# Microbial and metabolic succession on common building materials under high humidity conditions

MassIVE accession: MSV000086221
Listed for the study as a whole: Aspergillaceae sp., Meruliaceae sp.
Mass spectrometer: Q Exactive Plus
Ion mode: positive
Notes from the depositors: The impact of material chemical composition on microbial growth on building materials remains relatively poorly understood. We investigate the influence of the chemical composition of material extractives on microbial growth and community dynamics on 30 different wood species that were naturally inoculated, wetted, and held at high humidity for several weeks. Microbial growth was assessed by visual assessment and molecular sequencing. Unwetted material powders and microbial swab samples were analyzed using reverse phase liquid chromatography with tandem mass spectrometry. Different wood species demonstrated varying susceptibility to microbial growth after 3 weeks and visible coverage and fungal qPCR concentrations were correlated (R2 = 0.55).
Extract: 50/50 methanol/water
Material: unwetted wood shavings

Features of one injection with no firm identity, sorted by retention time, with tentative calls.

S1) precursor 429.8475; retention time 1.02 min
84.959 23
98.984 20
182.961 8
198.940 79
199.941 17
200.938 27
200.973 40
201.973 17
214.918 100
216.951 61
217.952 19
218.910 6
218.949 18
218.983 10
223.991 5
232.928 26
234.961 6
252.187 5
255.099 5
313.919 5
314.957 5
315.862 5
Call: Reads as inorganic or metal-containing ion.

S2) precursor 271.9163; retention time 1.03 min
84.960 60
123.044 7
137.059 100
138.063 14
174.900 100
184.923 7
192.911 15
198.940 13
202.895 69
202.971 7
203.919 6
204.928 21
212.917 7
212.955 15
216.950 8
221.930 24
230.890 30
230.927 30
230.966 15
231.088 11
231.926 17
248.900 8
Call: Reads as inorganic or metal-containing ion.

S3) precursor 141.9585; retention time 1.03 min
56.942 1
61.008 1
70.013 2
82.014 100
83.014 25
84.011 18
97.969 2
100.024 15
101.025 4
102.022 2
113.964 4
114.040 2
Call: Likely iron adduct ion: FeC3H4NO2+. This scan alone may not settle the call.

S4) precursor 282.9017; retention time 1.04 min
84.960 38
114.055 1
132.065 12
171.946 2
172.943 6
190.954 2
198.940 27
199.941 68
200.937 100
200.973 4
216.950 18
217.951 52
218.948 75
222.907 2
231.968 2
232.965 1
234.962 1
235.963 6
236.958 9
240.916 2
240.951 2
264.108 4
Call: Reads as inorganic or metal-containing ion.

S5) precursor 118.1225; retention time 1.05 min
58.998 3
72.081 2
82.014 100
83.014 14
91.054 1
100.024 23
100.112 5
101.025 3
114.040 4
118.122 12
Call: Ion formula C6H16NO+; adduct and structure open. Some main peaks are unassigned, so the spectrum may be mixed.

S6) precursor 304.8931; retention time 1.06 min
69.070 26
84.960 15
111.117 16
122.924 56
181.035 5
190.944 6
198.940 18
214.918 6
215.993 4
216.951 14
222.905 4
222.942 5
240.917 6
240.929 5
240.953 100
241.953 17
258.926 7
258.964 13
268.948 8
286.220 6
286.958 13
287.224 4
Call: Reads as inorganic or metal-containing ion.

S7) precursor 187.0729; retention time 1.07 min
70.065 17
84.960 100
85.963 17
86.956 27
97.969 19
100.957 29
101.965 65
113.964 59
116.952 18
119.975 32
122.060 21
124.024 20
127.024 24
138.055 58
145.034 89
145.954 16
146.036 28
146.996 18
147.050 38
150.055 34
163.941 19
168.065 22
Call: Fragments with one fitting formula: 138.055 C7H8NO2+, 122.060 C7H8NO+, 70.065 C4H8N+.

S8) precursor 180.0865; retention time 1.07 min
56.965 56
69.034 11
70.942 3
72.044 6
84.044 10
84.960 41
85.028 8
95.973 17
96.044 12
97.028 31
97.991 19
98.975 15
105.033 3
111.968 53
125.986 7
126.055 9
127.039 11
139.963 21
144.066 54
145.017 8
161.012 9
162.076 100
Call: C6H14NO5+; most likely C6H13NO5 as [M+H]+. No structure assigned. Some main peaks are unassigned, so the spectrum may be mixed.

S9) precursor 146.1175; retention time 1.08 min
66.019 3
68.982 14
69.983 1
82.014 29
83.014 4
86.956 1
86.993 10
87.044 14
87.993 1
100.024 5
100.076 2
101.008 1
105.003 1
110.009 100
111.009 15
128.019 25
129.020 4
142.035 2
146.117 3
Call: Tentative composition C7H16NO2+. Some main peaks are unassigned, so the spectrum may be mixed.

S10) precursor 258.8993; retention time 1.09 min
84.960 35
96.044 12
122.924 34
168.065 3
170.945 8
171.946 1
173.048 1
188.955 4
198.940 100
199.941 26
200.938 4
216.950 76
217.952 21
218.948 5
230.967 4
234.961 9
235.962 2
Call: Reads as inorganic or metal-containing ion.

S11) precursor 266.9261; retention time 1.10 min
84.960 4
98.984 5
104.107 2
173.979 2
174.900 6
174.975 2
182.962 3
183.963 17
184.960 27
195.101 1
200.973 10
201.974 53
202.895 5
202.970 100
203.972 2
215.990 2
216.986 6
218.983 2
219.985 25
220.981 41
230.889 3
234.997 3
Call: Reads as inorganic or metal-containing ion.

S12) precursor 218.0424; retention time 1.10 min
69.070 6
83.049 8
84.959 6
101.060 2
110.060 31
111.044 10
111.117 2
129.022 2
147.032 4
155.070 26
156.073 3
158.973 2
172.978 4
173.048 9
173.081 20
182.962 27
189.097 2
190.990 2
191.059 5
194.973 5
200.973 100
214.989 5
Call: Ion formula C6H13KNO5+; adduct and structure open. This ion alone may not settle the call. Some main peaks are unassigned, so the spectrum may be mixed.

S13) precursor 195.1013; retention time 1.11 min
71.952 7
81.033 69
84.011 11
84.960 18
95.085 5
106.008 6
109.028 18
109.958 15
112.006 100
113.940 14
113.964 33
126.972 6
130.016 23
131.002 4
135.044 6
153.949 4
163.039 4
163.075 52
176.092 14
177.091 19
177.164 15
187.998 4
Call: C11H15O3+; most likely C11H14O3 as [M+H]+. No structure assigned. Some main peaks are unassigned, so the spectrum may be mixed.

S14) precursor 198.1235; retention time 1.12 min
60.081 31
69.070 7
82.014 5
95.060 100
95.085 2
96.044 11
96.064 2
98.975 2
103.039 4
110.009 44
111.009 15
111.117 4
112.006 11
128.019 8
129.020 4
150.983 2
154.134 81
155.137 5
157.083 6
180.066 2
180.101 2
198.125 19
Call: [M+H]+ of C9H15N3O2; best candidate, uncertain: Hercynine, C[N+](C)(C)C(Cc1cnc[nH]1)C(=O)[O-]. Class: Carboxylic acids and derivatives. This scan alone may not settle the call.
Chance of each structure for C9H15N3O2 [M+H]+: Hercynine, C[N+](C)(C)C(Cc1cnc[nH]1)C(=O)[O-] 65% | not listed 35%
Annotated peaks: 60.081 C3H10N+ | 69.070 C5H9+ | 95.060 C5H7N2+ | 96.044 C5H6NO+ | 111.117 C8H15+ (loss of CHN3O2) | 154.134 C8H16N3+ (loss of CO2) | 198.125 C9H16N3O2+ (precursor)

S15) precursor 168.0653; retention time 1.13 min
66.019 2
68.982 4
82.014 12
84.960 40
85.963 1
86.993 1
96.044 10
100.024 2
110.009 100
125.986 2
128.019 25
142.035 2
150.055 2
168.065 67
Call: Tentative composition C8H10NO3+. Some main peaks are unassigned, so the spectrum may be mixed.

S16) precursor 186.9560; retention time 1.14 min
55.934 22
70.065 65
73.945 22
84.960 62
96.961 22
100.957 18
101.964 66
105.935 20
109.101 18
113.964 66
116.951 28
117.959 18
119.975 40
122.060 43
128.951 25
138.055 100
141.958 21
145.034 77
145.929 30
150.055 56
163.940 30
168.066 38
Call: Reads as inorganic or metal-containing ion. This scan alone may not settle the call.

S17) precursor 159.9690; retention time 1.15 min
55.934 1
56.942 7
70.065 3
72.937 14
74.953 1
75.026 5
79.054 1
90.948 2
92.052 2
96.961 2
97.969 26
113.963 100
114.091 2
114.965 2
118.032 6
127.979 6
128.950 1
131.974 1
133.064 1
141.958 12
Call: Reads as inorganic or metal-containing ion.

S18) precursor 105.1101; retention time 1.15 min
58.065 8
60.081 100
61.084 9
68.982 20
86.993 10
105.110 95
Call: [M]+ of C5H14NO, probably Choline, C[N+](C)(C)CCO. Class: Organonitrogen compounds. What was isolated is the M+1 isotope of that ion.

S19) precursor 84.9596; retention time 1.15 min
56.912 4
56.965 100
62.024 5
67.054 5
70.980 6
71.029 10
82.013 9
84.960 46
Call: Precursor loses CO to 56.965.

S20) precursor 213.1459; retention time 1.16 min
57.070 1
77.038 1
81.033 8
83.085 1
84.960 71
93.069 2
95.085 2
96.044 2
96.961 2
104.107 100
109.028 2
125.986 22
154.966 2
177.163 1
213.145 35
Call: Reads as inorganic or metal-containing ion. This scan alone may not settle the call.

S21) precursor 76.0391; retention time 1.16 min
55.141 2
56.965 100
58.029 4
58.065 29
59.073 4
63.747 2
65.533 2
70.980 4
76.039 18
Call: Tentative composition C2H6NO2+. Some main peaks are unassigned, so the spectrum may be mixed.

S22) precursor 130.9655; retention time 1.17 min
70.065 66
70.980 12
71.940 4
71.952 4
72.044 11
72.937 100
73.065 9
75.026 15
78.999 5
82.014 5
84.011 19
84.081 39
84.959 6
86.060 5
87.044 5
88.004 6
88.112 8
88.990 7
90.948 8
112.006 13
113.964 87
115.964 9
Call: No annotation.
